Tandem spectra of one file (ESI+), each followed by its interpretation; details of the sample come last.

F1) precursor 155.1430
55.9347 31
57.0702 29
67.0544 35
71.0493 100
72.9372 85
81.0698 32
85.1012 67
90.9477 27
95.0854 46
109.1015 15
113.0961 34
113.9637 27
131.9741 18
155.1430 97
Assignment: Ion C10H19O+, likely [M+H]+ of C10H18O; structure open.
Peak formulas, by exact mass: 57.0702 C4H9+; 67.0544 C5H7+; 71.0493 C4H7O+; 81.0698 C6H9+; 85.1012 C6H13+; 95.0854 C7H11+; 109.1015 C8H13+; 113.0961 C7H13O+; 155.1430 C10H19O+ (precursor)

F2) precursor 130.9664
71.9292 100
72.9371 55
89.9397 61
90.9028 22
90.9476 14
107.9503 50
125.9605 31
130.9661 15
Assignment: Likely inorganic or metal-containing ion.

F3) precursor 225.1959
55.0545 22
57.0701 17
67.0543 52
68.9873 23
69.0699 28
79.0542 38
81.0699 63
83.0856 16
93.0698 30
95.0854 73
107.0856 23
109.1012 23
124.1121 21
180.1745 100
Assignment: Ion C13H25N2O+, likely [M+H]+ of C13H24N2O; structure open.
Peak formulas, by exact mass: 55.0545 C4H7+; 57.0701 C4H9+; 67.0543 C5H7+; 69.0699 C5H9+; 79.0542 C6H7+; 81.0699 C6H9+; 83.0856 C6H11+; 93.0698 C7H9+; 95.0854 C7H11+; 107.0856 C8H11+; 109.1012 C8H13+; 124.1121 C8H14N+; 180.1745 C12H22N+

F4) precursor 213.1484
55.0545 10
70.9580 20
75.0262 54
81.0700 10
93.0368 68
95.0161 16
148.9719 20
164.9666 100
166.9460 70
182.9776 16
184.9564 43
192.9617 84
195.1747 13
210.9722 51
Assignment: Tentative composition C12H21O3+. Some main peaks are unassigned, so the spectrum may be mixed.

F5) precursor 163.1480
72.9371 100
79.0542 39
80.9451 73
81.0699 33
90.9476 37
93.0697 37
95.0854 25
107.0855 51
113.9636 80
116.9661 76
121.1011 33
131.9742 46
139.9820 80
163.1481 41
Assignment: Tentative composition C12H19+. The call may need more than this one scan. Some main peaks are unassigned, so the spectrum may be mixed.

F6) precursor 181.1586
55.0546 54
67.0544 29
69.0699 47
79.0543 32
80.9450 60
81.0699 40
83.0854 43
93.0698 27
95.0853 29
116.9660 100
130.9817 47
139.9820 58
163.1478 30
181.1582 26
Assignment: Composition C12H21O+; not identified further.
Peak formulas, by exact mass: 55.0546 C4H7+; 67.0544 C5H7+; 69.0699 C5H9+; 79.0543 C6H7+; 81.0699 C6H9+; 83.0854 C6H11+; 93.0698 C7H9+; 95.0853 C7H11+; 163.1478 C12H19+; 181.1582 C12H21O+ (precursor)

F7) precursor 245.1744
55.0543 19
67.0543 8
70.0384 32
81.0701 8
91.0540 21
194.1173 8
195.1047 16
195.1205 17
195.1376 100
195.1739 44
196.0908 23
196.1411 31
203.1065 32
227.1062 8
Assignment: Tentative composition C13H25O4+.

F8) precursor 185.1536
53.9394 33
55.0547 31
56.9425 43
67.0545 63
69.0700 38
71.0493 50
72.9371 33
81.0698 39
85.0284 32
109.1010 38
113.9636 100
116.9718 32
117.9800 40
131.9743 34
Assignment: Ion C11H21O2+, likely [M+H]+ of C11H20O2; structure open.
Peak formulas, by exact mass: 55.0547 C4H7+; 67.0545 C5H7+; 69.0700 C5H9+; 71.0493 C4H7O+; 81.0698 C6H9+; 85.0284 C4H5O2+; 109.1010 C8H13+

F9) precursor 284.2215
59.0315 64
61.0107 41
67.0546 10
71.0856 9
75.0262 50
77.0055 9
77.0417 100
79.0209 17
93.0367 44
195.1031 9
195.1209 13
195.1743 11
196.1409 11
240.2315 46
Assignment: Precursor loses CO2 to 240.2315. By mass alone: 71.0856 C5H11+, 67.0546 C5H7+.

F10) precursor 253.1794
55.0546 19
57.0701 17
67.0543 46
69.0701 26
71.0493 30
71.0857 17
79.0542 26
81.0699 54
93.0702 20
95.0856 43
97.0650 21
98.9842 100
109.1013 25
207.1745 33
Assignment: Composition C15H25O3+; not identified further.
Peak formulas, by exact mass: 55.0546 C4H7+; 57.0701 C4H9+; 67.0543 C5H7+; 69.0701 C5H9+; 71.0493 C4H7O+; 71.0857 C5H11+; 79.0542 C6H7+; 81.0699 C6H9+; 93.0702 C7H9+; 95.0856 C7H11+; 97.0650 C6H9O+; 109.1013 C8H13+; 207.1745 C14H23O+

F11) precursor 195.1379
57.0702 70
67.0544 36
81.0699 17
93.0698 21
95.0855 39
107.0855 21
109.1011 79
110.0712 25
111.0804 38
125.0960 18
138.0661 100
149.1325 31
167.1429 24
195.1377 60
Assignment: Composition C12H19O2+; not identified further.
Peak formulas, by exact mass: 57.0702 C4H9+; 67.0544 C5H7+; 81.0699 C6H9+; 93.0698 C7H9+; 95.0855 C7H11+; 107.0855 C8H11+; 109.1011 C8H13+; 111.0804 C7H11O+; 125.0960 C8H13O+; 149.1325 C11H17+; 167.1429 C11H19O+; 195.1377 C12H19O2+ (precursor)

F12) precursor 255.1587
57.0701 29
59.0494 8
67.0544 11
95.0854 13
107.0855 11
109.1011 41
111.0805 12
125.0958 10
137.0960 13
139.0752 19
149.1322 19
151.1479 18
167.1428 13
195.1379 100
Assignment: Ion C14H23O4+, likely [M+H]+ of C14H22O4; structure open.
Peak formulas, by exact mass: 57.0701 C4H9+; 59.0494 C3H7O+; 67.0544 C5H7+; 95.0854 C7H11+; 107.0855 C8H11+; 109.1011 C8H13+; 111.0805 C7H11O+; 125.0958 C8H13O+; 137.0960 C9H13O+; 139.0752 C8H11O2+; 149.1322 C11H17+; 151.1479 C11H19+; 167.1428 C11H19O+; 195.1379 C12H19O2+

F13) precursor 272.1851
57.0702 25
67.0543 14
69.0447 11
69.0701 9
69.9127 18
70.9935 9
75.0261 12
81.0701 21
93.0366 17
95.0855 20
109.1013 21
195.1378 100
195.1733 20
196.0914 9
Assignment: Tentative composition C14H26NO4+.
Chance of each structure for C14H22O4 [M+NH4]+: 0.10 C=C1C(=O)OC(CCCCCCCC)C1C(=O)O; 0.07 4-octyl-3,3a,4,6a-tetrahydrofuro[2,3-c]furan-2,6-dione, CCCCCCCCC1OC(=O)C2OC(=O)CC12; 0.83 something else
Peak formulas, by exact mass: 57.0702 C4H9+; 67.0543 C5H7+; 69.0701 C5H9+; 81.0701 C6H9+; 95.0855 C7H11+; 109.1013 C8H13+; 195.1378 C12H19O2+; 195.1733 C13H23O+

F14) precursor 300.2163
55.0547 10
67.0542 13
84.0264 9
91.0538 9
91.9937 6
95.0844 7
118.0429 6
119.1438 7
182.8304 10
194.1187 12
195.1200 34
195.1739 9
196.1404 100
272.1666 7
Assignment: By mass alone: 91.0538 C7H7+, 67.0542 C5H7+, 55.0547 C4H7+.

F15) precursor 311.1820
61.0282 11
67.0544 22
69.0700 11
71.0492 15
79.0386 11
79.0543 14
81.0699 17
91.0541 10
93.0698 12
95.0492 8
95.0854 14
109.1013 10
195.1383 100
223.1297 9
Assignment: By mass alone: 109.1013 C8H13+, 95.0854 C7H11+, 95.0492 C6H7O+, 93.0698 C7H9+, 91.0541 C7H7+, 81.0699 C6H9+, 79.0543 C6H7+, 79.0386 C2H7O3+, 71.0492 C4H7O+, 69.0700 C5H9+, 67.0544 C5H7+, 61.0282 C2H5O2+.

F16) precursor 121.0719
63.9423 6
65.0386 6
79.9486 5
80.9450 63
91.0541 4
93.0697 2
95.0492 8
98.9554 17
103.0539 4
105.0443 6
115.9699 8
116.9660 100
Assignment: Unassigned.

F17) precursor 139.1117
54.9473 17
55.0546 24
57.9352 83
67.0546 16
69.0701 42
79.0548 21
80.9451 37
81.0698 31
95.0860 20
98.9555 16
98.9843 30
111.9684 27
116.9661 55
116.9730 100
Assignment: Tentative composition C9H15O+. The call may need more than this one scan. Some main peaks are unassigned, so the spectrum may be mixed.

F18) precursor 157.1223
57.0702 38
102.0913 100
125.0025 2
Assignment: Tentative composition C9H17O2+. Some main peaks are unassigned, so the spectrum may be mixed.

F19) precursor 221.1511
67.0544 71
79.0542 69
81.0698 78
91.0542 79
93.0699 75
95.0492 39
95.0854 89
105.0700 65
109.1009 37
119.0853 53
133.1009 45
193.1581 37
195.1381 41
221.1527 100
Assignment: By mass alone: 109.1009 C8H13+, 95.0854 C7H11+, 81.0698 C6H9+, 67.0544 C5H7+. Formula candidates: C12H22NaO2+ 0.15.

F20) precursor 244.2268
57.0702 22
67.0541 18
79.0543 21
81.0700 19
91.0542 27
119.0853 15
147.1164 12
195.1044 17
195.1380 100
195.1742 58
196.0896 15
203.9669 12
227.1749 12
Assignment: Tentative composition C14H30NO2+.
Peak formulas, by exact mass: 57.0702 C4H9+; 67.0541 C5H7+; 79.0543 C6H7+; 81.0700 C6H9+; 91.0542 C7H7+; 119.0853 C9H11+; 195.1742 C13H23O+

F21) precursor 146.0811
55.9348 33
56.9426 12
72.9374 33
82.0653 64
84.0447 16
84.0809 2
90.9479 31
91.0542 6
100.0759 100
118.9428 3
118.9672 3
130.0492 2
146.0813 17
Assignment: Ion C6H12NO3+, likely [M+H]+ of C6H11NO3; structure open.
Peak formulas, by exact mass: 82.0653 C5H8N+; 84.0447 C4H6NO+; 100.0759 C5H10NO+; 146.0813 C6H12NO3+ (precursor)

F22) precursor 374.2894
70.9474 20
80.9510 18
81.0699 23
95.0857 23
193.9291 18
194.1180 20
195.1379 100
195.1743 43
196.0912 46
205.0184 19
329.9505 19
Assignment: By mass alone: 95.0857 C7H11+, 81.0699 C6H9+.

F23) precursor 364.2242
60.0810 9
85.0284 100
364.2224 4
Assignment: By mass alone: 85.0284 C4H5O2+, 60.0810 C3H10N+. Possible markers: 85.0284 (the acylcarnitine marker). Formula candidates: C17H35NO5P+ 0.26; C19H30N3O4+ 0.15.

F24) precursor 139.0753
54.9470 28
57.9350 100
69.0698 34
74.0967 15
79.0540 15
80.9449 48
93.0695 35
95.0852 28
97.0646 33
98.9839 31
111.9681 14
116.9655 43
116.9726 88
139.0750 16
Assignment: Ion C8H11O2+, likely [M+H]+ of C8H10O2; structure open. Some main peaks are unassigned, so the spectrum may be mixed.

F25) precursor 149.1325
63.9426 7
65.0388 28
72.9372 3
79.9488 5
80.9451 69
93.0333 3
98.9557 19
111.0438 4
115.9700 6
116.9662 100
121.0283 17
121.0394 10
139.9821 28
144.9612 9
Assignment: Tentative composition C11H17+. The call may need more than this one scan. Some main peaks are unassigned, so the spectrum may be mixed.

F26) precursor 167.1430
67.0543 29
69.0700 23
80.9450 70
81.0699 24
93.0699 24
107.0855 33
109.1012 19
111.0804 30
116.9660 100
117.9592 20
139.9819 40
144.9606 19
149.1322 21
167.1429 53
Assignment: Tentative composition C11H19O+.
Peak formulas, by exact mass: 67.0543 C5H7+; 69.0700 C5H9+; 81.0699 C6H9+; 93.0699 C7H9+; 107.0855 C8H11+; 109.1012 C8H13+; 111.0804 C7H11O+; 149.1322 C11H17+; 167.1429 C11H19O+ (precursor)

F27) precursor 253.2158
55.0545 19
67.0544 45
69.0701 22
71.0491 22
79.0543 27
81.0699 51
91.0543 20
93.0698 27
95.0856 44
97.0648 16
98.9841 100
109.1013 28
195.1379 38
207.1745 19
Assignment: Composition C16H29O2+; not identified further.
Peak formulas, by exact mass: 55.0545 C4H7+; 67.0544 C5H7+; 69.0701 C5H9+; 71.0491 C4H7O+; 79.0543 C6H7+; 81.0699 C6H9+; 91.0543 C7H7+; 93.0698 C7H9+; 95.0856 C7H11+; 97.0648 C6H9O+; 109.1013 C8H13+; 195.1379 C12H19O2+; 207.1745 C14H23O+

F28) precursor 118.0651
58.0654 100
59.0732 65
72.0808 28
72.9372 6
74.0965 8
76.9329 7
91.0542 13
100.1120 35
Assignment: Composition C8H8N+; not identified further. Some main peaks are unassigned, so the spectrum may be mixed.

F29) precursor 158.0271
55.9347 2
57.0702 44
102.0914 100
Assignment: Unknown.
